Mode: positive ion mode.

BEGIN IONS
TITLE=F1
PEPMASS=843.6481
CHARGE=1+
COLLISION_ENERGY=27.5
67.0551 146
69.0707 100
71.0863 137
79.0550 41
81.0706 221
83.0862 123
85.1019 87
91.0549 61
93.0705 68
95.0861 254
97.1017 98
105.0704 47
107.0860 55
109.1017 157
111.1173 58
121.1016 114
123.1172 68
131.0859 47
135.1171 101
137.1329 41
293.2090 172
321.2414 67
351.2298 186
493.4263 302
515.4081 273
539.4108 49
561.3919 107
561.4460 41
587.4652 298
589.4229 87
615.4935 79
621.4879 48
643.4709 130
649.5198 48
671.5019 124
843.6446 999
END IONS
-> Fragments with one fitting formula: 131.0859 C10H11+, 111.1173 C8H15+, 109.1017 C8H13+, 107.0860 C8H11+, 105.0704 C8H9+, 97.1017 C7H13+, 95.0861 C7H11+, 93.0705 C7H9+, 91.0549 C7H7+, 85.1019 C6H13+, 83.0862 C6H11+, 81.0706 C6H9+, 79.0550 C6H7+, 71.0863 C5H11+, 69.0707 C5H9+, 67.0551 C5H7+. No confident formula. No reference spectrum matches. RT = 16.6 min

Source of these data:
Organism or sample type: Homo sapiens
Instrument: Thermo Q Exactive Orbitrap
Study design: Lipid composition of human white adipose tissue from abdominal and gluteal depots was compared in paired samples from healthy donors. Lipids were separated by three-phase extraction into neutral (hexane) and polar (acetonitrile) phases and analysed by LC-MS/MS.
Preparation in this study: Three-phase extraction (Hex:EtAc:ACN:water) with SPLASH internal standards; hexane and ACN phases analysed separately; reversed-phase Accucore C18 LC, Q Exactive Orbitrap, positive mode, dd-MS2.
Extract: hexane phase (neutral lipids)
Clinical group: healthy
Material: adipose tissue
Sample: sample source: Gluteal WAT
Study: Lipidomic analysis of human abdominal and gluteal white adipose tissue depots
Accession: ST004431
